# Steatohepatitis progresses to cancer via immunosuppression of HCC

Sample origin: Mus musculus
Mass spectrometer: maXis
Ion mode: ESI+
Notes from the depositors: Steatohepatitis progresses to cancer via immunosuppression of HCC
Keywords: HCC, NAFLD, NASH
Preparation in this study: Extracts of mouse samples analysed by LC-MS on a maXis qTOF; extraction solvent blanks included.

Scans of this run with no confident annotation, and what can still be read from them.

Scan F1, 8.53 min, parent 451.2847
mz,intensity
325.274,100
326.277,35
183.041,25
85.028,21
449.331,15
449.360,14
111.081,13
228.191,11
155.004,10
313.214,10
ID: A weak lead: LPA 19:1, C22H43O7P, [M+H]+. This scan alone may not settle the call.
Peak formulas, by exact mass: m/z 85.028 C4H5O2+ | m/z 111.081 C7H11O+ | m/z 183.041 C5H12O5P+ | m/z 325.274 C20H37O3+

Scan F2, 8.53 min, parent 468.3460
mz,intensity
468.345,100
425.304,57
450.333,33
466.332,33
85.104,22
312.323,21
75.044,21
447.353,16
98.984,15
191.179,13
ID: Composition C23H51NO6P+; not identified further. This scan alone may not settle the call.

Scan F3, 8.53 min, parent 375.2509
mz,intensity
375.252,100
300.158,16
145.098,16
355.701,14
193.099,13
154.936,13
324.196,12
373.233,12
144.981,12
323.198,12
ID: Tentative composition C21H36NaO4+. This scan alone may not settle the call.

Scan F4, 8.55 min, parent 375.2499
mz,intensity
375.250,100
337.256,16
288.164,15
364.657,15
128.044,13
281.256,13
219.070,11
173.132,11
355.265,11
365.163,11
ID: Tentative composition C21H36NaO4+. This scan alone may not settle the call.

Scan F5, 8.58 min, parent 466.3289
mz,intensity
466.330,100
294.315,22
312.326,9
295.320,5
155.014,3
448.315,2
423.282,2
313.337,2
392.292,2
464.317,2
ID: C23H49NO6P+; most likely C23H48NO6P as [M+H]+. No structure assigned. Class: Glycerophospholipids.
Peak formulas, by exact mass: m/z 294.315 C20H40N+ | m/z 312.326 C20H42NO+ | m/z 392.292 C20H43NO4P+ loss of C3H6O2 | m/z 448.315 C23H47NO5P+ loss of H2O | m/z 466.330 precursor

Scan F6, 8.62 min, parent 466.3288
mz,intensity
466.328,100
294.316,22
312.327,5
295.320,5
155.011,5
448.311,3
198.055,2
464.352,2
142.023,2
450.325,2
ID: A weak lead: LPE O-18:1, C23H48NO6P, [M+H]+.
Peak formulas, by exact mass: m/z 294.316 C20H40N+ | m/z 312.327 C20H42NO+ | m/z 466.328 precursor

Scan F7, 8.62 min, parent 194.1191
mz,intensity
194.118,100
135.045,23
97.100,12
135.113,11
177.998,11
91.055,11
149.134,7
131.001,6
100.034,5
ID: Composition C11H16NO2+; not identified further. This scan alone may not settle the call.
Peak formulas, by exact mass: m/z 91.055 C7H7+ | m/z 97.100 C7H13+ loss of C4H3NO2 | m/z 135.045 C8H7O2+ loss of C3H9N | m/z 194.118 precursor

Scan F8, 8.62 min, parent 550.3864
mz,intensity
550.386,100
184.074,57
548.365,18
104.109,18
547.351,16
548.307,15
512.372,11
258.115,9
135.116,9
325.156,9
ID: Tentative composition C28H57NO7P+.

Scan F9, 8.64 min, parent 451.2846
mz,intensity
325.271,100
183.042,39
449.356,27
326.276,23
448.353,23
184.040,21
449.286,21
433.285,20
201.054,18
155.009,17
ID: Tentative composition C22H44O7P+. This scan alone may not settle the call.

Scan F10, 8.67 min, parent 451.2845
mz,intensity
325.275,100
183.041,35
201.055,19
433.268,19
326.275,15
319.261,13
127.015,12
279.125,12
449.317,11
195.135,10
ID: Not annotated.

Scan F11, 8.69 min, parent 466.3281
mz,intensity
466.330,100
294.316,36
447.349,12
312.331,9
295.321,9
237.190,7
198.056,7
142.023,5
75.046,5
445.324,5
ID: A weak lead: LPE O-18:1, C23H48NO6P, [M+H]+.

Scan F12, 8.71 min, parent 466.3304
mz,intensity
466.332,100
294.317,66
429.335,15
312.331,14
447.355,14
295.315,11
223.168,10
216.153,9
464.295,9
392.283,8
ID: Composition C23H49NO6P+; not identified further. This scan alone may not settle the call.

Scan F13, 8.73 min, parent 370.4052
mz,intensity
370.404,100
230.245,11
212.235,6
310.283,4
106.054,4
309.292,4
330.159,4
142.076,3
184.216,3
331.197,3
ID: Tentative composition C24H52NO+.

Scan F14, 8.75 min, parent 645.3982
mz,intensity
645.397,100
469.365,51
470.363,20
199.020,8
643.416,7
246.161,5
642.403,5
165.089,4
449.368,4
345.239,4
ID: Tentative composition C35H58NaO9+. This scan alone may not settle the call.
Peak formulas, by exact mass: m/z 165.089 C8H14NaO2+ | m/z 199.020 C6H8NaO6+ | m/z 469.365 C29H50NaO3+ | m/z 645.397 precursor

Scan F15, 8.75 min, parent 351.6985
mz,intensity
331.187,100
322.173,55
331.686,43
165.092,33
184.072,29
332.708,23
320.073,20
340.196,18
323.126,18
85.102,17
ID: Small ions: 85.102 C6H13+.

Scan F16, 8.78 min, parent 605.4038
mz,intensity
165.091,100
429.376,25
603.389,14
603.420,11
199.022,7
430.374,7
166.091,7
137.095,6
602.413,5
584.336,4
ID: Tentative composition C35H57O8+. This scan alone may not settle the call.
Peak formulas, by exact mass: m/z 137.095 C9H13O+ | m/z 165.091 C10H13O2+ | m/z 199.022 C8H7O6+ | m/z 429.376 C29H49O2+

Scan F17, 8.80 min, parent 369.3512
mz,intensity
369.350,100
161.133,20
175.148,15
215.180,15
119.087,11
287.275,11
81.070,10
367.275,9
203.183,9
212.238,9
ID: Tentative composition C27H45+.

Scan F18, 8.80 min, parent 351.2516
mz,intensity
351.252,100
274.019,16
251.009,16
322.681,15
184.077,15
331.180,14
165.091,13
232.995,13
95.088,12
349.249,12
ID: Tentative composition C19H36NaO4+. This ion alone may not settle the call. Some main peaks are unassigned, so the spectrum may be mixed.

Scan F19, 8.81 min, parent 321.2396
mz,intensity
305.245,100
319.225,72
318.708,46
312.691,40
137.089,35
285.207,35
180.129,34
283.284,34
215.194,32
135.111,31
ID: Tentative composition C20H33O3+. This scan alone may not settle the call.

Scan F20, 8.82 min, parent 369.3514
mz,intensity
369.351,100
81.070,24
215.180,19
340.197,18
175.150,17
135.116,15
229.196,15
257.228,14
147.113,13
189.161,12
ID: Tentative composition C27H45+.

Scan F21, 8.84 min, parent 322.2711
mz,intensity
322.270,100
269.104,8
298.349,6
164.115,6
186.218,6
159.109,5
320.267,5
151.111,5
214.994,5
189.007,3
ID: Tentative composition C20H36NO2+. This scan alone may not settle the call.

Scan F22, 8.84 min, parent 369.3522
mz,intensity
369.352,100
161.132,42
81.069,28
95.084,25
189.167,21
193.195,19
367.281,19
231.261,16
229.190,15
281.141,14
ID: Composition C27H45+; not identified further. This scan alone may not settle the call.

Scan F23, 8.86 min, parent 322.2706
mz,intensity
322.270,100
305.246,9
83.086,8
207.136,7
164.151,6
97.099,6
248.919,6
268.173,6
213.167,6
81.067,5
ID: Tentative composition C20H36NO2+. This scan alone may not settle the call.

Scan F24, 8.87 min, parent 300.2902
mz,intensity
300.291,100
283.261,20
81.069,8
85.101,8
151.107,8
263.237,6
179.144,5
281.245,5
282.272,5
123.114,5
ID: Composition C18H38NO2+; not identified further.

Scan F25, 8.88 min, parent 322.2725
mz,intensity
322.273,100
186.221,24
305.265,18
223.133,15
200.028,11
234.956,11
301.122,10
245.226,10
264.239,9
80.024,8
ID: Tentative composition C20H36NO2+. This scan alone may not settle the call.

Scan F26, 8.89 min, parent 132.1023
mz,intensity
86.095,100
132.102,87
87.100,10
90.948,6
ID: [M+H]+ of C6H13NO2; a weak lead is Leucine, CC(C)CC(N)C(=O)O or something close to it.
Ranked candidates for C6H13NO2 [M+H]+: Leucine, CC(C)CC(N)C(=O)O (60%) | Isoleucine, CCC(C)C(N)C(=O)O (9%) | none of these (31%)
Peak formulas, by exact mass: m/z 86.095 C5H12N+ loss of CH2O2 | m/z 132.102 precursor

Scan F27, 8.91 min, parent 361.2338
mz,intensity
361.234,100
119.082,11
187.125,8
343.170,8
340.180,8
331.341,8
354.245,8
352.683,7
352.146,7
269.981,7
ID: Tentative composition C22H33O4+. This scan alone may not settle the call.

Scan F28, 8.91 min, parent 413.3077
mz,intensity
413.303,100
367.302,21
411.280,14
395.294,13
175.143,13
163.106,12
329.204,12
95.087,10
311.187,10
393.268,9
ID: Composition C27H41O3+; not identified further. This scan alone may not settle the call.

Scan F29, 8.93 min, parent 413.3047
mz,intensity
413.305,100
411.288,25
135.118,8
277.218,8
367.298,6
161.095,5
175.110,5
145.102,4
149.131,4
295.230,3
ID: Tentative composition C27H41O3+.
Peak formulas, by exact mass: m/z 135.118 C10H15+ | m/z 145.102 C11H13+ | m/z 149.131 C11H17+ | m/z 161.095 C11H13O+ | m/z 175.110 C12H15O+ | m/z 277.218 C18H29O2+ | m/z 367.298 C26H39O+ loss of CH2O2 | m/z 413.305 precursor

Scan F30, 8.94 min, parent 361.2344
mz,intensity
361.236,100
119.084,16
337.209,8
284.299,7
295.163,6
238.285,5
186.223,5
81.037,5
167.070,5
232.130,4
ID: Tentative composition C22H33O4+. This scan alone may not settle the call.
